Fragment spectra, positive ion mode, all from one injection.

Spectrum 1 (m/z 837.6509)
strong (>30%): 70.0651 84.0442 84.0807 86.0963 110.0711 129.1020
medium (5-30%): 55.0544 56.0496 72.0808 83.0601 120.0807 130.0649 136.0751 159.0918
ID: By mass alone: 159.0918 C10H11N2+, 130.0649 C9H8N+, 110.0711 C5H8N3+, 86.0963 C5H12N+, 84.0807 C5H10N+, 84.0442 C4H6NO+, 83.0601 C4H7N2+, 72.0808 C4H10N+, 70.0651 C4H8N+, 56.0496 C3H6N+, 55.0544 C4H7+. Often a marker: 110.0711 (histidine immonium), 86.0963 (leucine or isoleucine immonium), 84.0807 (lysine or pipecolate immonium); isomers are possible. RT 321 s.

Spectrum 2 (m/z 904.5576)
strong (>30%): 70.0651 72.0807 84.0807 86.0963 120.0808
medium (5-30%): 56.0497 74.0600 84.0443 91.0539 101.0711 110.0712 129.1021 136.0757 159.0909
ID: By mass alone: 159.0909 C10H11N2+, 136.0757 C8H10NO+, 110.0712 C5H8N3+, 101.0711 C4H9N2O+, 91.0539 C7H7+, 86.0963 C5H12N+, 84.0807 C5H10N+, 84.0443 C4H6NO+, 74.0600 C3H8NO+, 72.0807 C4H10N+, 70.0651 C4H8N+, 56.0497 C3H6N+. Often a marker: 136.0757 (tyrosine immonium), 110.0712 (histidine immonium), 86.0963 (leucine or isoleucine immonium); isomers are possible. RT 322 s.

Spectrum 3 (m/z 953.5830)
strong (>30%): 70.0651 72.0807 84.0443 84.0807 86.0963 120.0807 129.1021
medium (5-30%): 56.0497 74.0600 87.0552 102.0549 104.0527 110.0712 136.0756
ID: By mass alone: 136.0756 C8H10NO+, 110.0712 C5H8N3+, 102.0549 C4H8NO2+, 87.0552 C3H7N2O+, 86.0963 C5H12N+, 84.0807 C5H10N+, 84.0443 C4H6NO+, 74.0600 C3H8NO+, 72.0807 C4H10N+, 70.0651 C4H8N+, 56.0497 C3H6N+. Often a marker: 136.0756 (tyrosine immonium), 110.0712 (histidine immonium), 86.0963 (leucine or isoleucine immonium); isomers are possible. RT 322 s.

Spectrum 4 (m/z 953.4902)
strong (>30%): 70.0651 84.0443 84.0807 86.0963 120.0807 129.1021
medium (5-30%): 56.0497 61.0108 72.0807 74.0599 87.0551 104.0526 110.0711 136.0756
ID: By mass alone: 136.0756 C8H10NO+, 110.0711 C5H8N3+, 87.0551 C3H7N2O+, 86.0963 C5H12N+, 84.0807 C5H10N+, 84.0443 C4H6NO+, 74.0599 C3H8NO+, 72.0807 C4H10N+, 70.0651 C4H8N+, 56.0497 C3H6N+. Often a marker: 136.0756 (tyrosine immonium), 110.0711 (histidine immonium), 86.0963 (leucine or isoleucine immonium); isomers are possible. RT 322 s.

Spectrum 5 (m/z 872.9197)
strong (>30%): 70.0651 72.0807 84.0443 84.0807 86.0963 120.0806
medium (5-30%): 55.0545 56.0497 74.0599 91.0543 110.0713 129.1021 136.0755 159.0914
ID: By mass alone: 159.0914 C10H11N2+, 136.0755 C8H10NO+, 110.0713 C5H8N3+, 91.0543 C7H7+, 86.0963 C5H12N+, 84.0807 C5H10N+, 84.0443 C4H6NO+, 74.0599 C3H8NO+, 72.0807 C4H10N+, 70.0651 C4H8N+, 56.0497 C3H6N+, 55.0545 C4H7+. Often a marker: 136.0755 (tyrosine immonium), 110.0713 (histidine immonium), 86.0963 (leucine or isoleucine immonium); isomers are possible. RT 323 s.

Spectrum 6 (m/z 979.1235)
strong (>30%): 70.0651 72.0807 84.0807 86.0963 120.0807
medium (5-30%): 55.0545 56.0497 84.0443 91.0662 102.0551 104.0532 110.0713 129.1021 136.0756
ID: By mass alone: 136.0756 C8H10NO+, 110.0713 C5H8N3+, 102.0551 C4H8NO2+, 86.0963 C5H12N+, 84.0807 C5H10N+, 84.0443 C4H6NO+, 72.0807 C4H10N+, 70.0651 C4H8N+, 56.0497 C3H6N+, 55.0545 C4H7+. Often a marker: 136.0756 (tyrosine immonium), 110.0713 (histidine immonium), 86.0963 (leucine or isoleucine immonium); isomers are possible. RT 323 s.

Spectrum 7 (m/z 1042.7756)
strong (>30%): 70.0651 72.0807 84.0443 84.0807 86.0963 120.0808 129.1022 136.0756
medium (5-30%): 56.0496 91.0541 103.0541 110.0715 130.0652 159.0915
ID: By mass alone: 159.0915 C10H11N2+, 136.0756 C8H10NO+, 130.0652 C9H8N+, 103.0541 C8H7+, 91.0541 C7H7+, 86.0963 C5H12N+, 84.0807 C5H10N+, 84.0443 C4H6NO+, 72.0807 C4H10N+, 70.0651 C4H8N+, 56.0496 C3H6N+. Often a marker: 136.0756 (tyrosine immonium), 86.0963 (leucine or isoleucine immonium), 84.0807 (lysine or pipecolate immonium); isomers are possible. RT 324 s.

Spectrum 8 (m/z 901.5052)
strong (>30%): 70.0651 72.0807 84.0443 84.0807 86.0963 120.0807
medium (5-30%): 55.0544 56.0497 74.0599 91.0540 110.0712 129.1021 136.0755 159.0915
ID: By mass alone: 159.0915 C10H11N2+, 136.0755 C8H10NO+, 110.0712 C5H8N3+, 91.0540 C7H7+, 86.0963 C5H12N+, 84.0807 C5H10N+, 84.0443 C4H6NO+, 74.0599 C3H8NO+, 72.0807 C4H10N+, 70.0651 C4H8N+, 56.0497 C3H6N+, 55.0544 C4H7+. Often a marker: 159.0915 (tryptophan immonium), 136.0755 (tyrosine immonium), 110.0712 (histidine immonium); isomers are possible. RT 324 s.

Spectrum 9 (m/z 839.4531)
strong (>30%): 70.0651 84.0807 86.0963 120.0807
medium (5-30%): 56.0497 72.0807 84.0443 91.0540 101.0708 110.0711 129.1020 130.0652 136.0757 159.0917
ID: By mass alone: 159.0917 C10H11N2+, 136.0757 C8H10NO+, 130.0652 C9H8N+, 110.0711 C5H8N3+, 101.0708 C4H9N2O+, 91.0540 C7H7+, 86.0963 C5H12N+, 84.0807 C5H10N+, 84.0443 C4H6NO+, 72.0807 C4H10N+, 70.0651 C4H8N+, 56.0497 C3H6N+. Often a marker: 136.0757 (tyrosine immonium), 110.0711 (histidine immonium), 86.0963 (leucine or isoleucine immonium); isomers are possible. RT 325 s.

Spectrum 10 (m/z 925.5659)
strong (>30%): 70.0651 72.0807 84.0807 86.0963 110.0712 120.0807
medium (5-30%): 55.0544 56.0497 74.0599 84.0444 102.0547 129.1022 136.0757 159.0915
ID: By mass alone: 159.0915 C10H11N2+, 136.0757 C8H10NO+, 110.0712 C5H8N3+, 102.0547 C4H8NO2+, 86.0963 C5H12N+, 84.0807 C5H10N+, 84.0444 C4H6NO+, 74.0599 C3H8NO+, 72.0807 C4H10N+, 70.0651 C4H8N+, 56.0497 C3H6N+, 55.0544 C4H7+. Often a marker: 110.0712 (histidine immonium), 86.0963 (leucine or isoleucine immonium), 84.0807 (lysine or pipecolate immonium); isomers are possible. RT 326 s.

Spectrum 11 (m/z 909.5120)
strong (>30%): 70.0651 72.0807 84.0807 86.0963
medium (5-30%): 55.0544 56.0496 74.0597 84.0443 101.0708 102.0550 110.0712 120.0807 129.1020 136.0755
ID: By mass alone: 136.0755 C8H10NO+, 110.0712 C5H8N3+, 102.0550 C4H8NO2+, 101.0708 C4H9N2O+, 86.0963 C5H12N+, 84.0807 C5H10N+, 84.0443 C4H6NO+, 74.0597 C3H8NO+, 72.0807 C4H10N+, 70.0651 C4H8N+, 56.0496 C3H6N+, 55.0544 C4H7+. Often a marker: 110.0712 (histidine immonium), 86.0963 (leucine or isoleucine immonium), 84.0807 (lysine or pipecolate immonium); isomers are possible. RT 326 s.

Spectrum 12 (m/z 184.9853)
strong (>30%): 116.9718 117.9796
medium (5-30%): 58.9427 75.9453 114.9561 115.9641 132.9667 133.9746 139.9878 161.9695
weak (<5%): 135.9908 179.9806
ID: Reads as inorganic or metal-containing ion. RT 326 s.

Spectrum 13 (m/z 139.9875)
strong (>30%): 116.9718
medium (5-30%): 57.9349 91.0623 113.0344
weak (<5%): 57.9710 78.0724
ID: Reads as inorganic or metal-containing ion. This scan alone may not settle the call. RT 326 s.

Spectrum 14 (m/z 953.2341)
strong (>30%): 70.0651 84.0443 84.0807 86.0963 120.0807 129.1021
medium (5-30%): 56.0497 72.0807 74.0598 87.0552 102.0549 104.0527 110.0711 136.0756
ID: By mass alone: 136.0756 C8H10NO+, 110.0711 C5H8N3+, 102.0549 C4H8NO2+, 87.0552 C3H7N2O+, 86.0963 C5H12N+, 84.0807 C5H10N+, 84.0443 C4H6NO+, 74.0598 C3H8NO+, 72.0807 C4H10N+, 70.0651 C4H8N+, 56.0497 C3H6N+. Often a marker: 136.0756 (tyrosine immonium), 110.0711 (histidine immonium), 86.0963 (leucine or isoleucine immonium); isomers are possible. RT 326 s.

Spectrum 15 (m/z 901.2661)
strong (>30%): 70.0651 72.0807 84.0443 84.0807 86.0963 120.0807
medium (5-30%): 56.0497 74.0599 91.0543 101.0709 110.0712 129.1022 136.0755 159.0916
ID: By mass alone: 159.0916 C10H11N2+, 136.0755 C8H10NO+, 110.0712 C5H8N3+, 101.0709 C4H9N2O+, 91.0543 C7H7+, 86.0963 C5H12N+, 84.0807 C5H10N+, 84.0443 C4H6NO+, 74.0599 C3H8NO+, 72.0807 C4H10N+, 70.0651 C4H8N+, 56.0497 C3H6N+. Often a marker: 159.0916 (tryptophan immonium), 136.0755 (tyrosine immonium), 110.0712 (histidine immonium); isomers are possible. RT 327 s.

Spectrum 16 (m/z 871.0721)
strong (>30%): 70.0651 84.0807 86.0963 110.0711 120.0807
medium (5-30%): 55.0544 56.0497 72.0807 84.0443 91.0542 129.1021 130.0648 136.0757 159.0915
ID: By mass alone: 159.0915 C10H11N2+, 136.0757 C8H10NO+, 130.0648 C9H8N+, 110.0711 C5H8N3+, 91.0542 C7H7+, 86.0963 C5H12N+, 84.0807 C5H10N+, 84.0443 C4H6NO+, 72.0807 C4H10N+, 70.0651 C4H8N+, 56.0497 C3H6N+, 55.0544 C4H7+. Often a marker: 136.0757 (tyrosine immonium), 110.0711 (histidine immonium), 86.0963 (leucine or isoleucine immonium); isomers are possible. RT 327 s.

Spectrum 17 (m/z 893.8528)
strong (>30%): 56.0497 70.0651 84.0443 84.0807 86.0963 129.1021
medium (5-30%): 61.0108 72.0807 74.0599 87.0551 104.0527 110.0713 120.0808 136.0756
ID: By mass alone: 136.0756 C8H10NO+, 110.0713 C5H8N3+, 87.0551 C3H7N2O+, 86.0963 C5H12N+, 84.0807 C5H10N+, 84.0443 C4H6NO+, 74.0599 C3H8NO+, 72.0807 C4H10N+, 70.0651 C4H8N+, 56.0497 C3H6N+. Often a marker: 86.0963 (leucine or isoleucine immonium), 84.0807 (lysine or pipecolate immonium), 84.0443 (glutamate or glutamine fragment); isomers are possible. RT 327 s.

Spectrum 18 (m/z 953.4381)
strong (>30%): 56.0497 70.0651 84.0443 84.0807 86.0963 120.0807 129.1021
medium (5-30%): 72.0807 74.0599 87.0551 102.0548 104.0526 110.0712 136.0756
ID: By mass alone: 136.0756 C8H10NO+, 110.0712 C5H8N3+, 102.0548 C4H8NO2+, 87.0551 C3H7N2O+, 86.0963 C5H12N+, 84.0807 C5H10N+, 84.0443 C4H6NO+, 74.0599 C3H8NO+, 72.0807 C4H10N+, 70.0651 C4H8N+, 56.0497 C3H6N+. Often a marker: 136.0756 (tyrosine immonium), 110.0712 (histidine immonium), 86.0963 (leucine or isoleucine immonium); isomers are possible. RT 327 s.

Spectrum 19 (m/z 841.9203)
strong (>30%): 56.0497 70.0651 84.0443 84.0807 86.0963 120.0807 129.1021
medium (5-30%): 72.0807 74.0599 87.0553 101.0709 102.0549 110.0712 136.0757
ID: By mass alone: 136.0757 C8H10NO+, 110.0712 C5H8N3+, 102.0549 C4H8NO2+, 101.0709 C4H9N2O+, 87.0553 C3H7N2O+, 86.0963 C5H12N+, 84.0807 C5H10N+, 84.0443 C4H6NO+, 74.0599 C3H8NO+, 72.0807 C4H10N+, 70.0651 C4H8N+, 56.0497 C3H6N+. Often a marker: 136.0757 (tyrosine immonium), 110.0712 (histidine immonium), 86.0963 (leucine or isoleucine immonium); isomers are possible. RT 328 s.

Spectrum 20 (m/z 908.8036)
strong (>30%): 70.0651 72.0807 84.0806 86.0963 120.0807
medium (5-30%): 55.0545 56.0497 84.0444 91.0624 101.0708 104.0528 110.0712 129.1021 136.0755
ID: By mass alone: 136.0755 C8H10NO+, 110.0712 C5H8N3+, 101.0708 C4H9N2O+, 86.0963 C5H12N+, 84.0806 C5H10N+, 84.0444 C4H6NO+, 72.0807 C4H10N+, 70.0651 C4H8N+, 56.0497 C3H6N+, 55.0545 C4H7+. Often a marker: 110.0712 (histidine immonium), 86.0963 (leucine or isoleucine immonium), 84.0806 (lysine or pipecolate immonium); isomers are possible. RT 328 s.

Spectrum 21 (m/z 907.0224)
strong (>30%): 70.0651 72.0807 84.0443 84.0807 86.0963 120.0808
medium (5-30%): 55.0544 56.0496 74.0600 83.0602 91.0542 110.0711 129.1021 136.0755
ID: By mass alone: 136.0755 C8H10NO+, 110.0711 C5H8N3+, 91.0542 C7H7+, 86.0963 C5H12N+, 84.0807 C5H10N+, 84.0443 C4H6NO+, 83.0602 C4H7N2+, 74.0600 C3H8NO+, 72.0807 C4H10N+, 70.0651 C4H8N+, 56.0496 C3H6N+, 55.0544 C4H7+. Often a marker: 136.0755 (tyrosine immonium), 110.0711 (histidine immonium), 86.0963 (leucine or isoleucine immonium); isomers are possible. RT 328 s.

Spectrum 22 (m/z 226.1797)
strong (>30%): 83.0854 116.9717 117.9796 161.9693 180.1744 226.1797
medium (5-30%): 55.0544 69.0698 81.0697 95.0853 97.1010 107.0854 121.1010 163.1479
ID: Tentative composition C13H24NO2+. RT 328 s.
Peak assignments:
- 55.0544 C4H7+ (loss of C9H17NO2)
- 69.0698 C5H9+ (loss of C8H15NO2)
- 81.0697 C6H9+ (loss of C7H15NO2)
- 83.0854 C6H11+ (loss of C7H13NO2)
- 95.0853 C7H11+ (loss of C6H13NO2)
- 97.1010 C7H13+ (loss of C6H11NO2)
- 107.0854 C8H11+ (loss of C5H13NO2)
- 121.1010 C9H13+ (loss of C4H11NO2)
- 163.1479 C12H19+ (loss of CH5NO2)
- 180.1744 C12H22N+ (loss of CH2O2)
- 226.1797 C13H24NO2+ (precursor)
Structure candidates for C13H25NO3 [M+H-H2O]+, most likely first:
- 13-amino-13-oxotridecanoic acid, NC(=O)CCCCCCCCCCCC(=O)O (in silico) 0.11
- not listed 0.89

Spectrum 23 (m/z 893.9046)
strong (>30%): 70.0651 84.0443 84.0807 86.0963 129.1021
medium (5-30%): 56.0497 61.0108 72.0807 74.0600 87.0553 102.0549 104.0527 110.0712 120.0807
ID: By mass alone: 110.0712 C5H8N3+, 102.0549 C4H8NO2+, 87.0553 C3H7N2O+, 86.0963 C5H12N+, 84.0807 C5H10N+, 84.0443 C4H6NO+, 74.0600 C3H8NO+, 72.0807 C4H10N+, 70.0651 C4H8N+, 56.0497 C3H6N+. Often a marker: 86.0963 (leucine or isoleucine immonium), 84.0807 (lysine or pipecolate immonium), 84.0443 (glutamate or glutamine fragment); isomers are possible. RT 329 s.

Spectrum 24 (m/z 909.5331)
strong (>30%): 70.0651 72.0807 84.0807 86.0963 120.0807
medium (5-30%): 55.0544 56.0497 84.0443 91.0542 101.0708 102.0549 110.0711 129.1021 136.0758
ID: By mass alone: 136.0758 C8H10NO+, 110.0711 C5H8N3+, 102.0549 C4H8NO2+, 101.0708 C4H9N2O+, 91.0542 C7H7+, 86.0963 C5H12N+, 84.0807 C5H10N+, 84.0443 C4H6NO+, 72.0807 C4H10N+, 70.0651 C4H8N+, 56.0497 C3H6N+, 55.0544 C4H7+. Often a marker: 110.0711 (histidine immonium), 86.0963 (leucine or isoleucine immonium), 84.0807 (lysine or pipecolate immonium); isomers are possible. RT 329 s.

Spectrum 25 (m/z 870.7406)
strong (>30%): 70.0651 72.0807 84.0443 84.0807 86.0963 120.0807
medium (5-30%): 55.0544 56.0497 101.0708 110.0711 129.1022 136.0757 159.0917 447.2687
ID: By mass alone: 159.0917 C10H11N2+, 136.0757 C8H10NO+, 110.0711 C5H8N3+, 101.0708 C4H9N2O+, 86.0963 C5H12N+, 84.0807 C5H10N+, 84.0443 C4H6NO+, 72.0807 C4H10N+, 70.0651 C4H8N+, 56.0497 C3H6N+, 55.0544 C4H7+. Often a marker: 136.0757 (tyrosine immonium), 110.0711 (histidine immonium), 86.0963 (leucine or isoleucine immonium); isomers are possible. RT 329 s.

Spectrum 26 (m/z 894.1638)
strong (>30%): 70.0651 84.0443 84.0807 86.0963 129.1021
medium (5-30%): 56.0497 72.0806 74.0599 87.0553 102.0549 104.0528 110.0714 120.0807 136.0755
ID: By mass alone: 136.0755 C8H10NO+, 102.0549 C4H8NO2+, 87.0553 C3H7N2O+, 86.0963 C5H12N+, 84.0807 C5H10N+, 84.0443 C4H6NO+, 74.0599 C3H8NO+, 72.0806 C4H10N+, 70.0651 C4H8N+, 56.0497 C3H6N+. Often a marker: 86.0963 (leucine or isoleucine immonium), 84.0807 (lysine or pipecolate immonium), 84.0443 (glutamate or glutamine fragment); isomers are possible. RT 329 s.

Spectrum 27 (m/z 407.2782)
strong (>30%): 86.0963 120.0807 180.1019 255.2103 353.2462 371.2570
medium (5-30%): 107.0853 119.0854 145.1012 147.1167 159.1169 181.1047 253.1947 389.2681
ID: Mass differences fit H2O to 389.2681, 2 H2O to 371.2570, 3 H2O to 353.2462. By mass alone: 159.1169 C12H15+, 147.1167 C11H15+, 145.1012 C11H13+, 119.0854 C9H11+, 107.0853 C8H11+, 86.0963 C5H12N+. Often a marker: 86.0963 (leucine or isoleucine immonium); isomers are possible. RT 330 s.

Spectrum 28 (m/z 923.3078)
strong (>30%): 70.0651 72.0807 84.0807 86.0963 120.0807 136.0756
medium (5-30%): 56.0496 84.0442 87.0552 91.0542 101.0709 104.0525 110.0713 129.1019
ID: Tentative composition C45H51N2O19+. This ion alone may not settle the call. RT 330 s.
Peak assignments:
- 56.0496 C3H6N+
- 70.0651 C4H8N+
- 72.0807 C4H10N+
- 84.0442 C4H6NO+
- 84.0807 C5H10N+
- 86.0963 C5H12N+
- 87.0552 C3H7N2O+
- 91.0542 C7H7+
- 101.0709 C4H9N2O+
- 136.0756 C8H10NO+

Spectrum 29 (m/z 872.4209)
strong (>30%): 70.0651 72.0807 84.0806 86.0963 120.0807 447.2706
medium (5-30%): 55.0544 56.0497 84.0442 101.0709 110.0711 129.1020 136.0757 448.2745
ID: By mass alone: 136.0757 C8H10NO+, 110.0711 C5H8N3+, 101.0709 C4H9N2O+, 86.0963 C5H12N+, 84.0806 C5H10N+, 84.0442 C4H6NO+, 72.0807 C4H10N+, 70.0651 C4H8N+, 56.0497 C3H6N+, 55.0544 C4H7+. Often a marker: 136.0757 (tyrosine immonium), 110.0711 (histidine immonium), 86.0963 (leucine or isoleucine immonium); isomers are possible. RT 330 s.

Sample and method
Species: Mus musculus
Mass spectrometer: Q Exactive
Material: liver
Extract: 70% methanol
Genotype: Baat knockout
Data set: BAAT knockout mouse metabolome
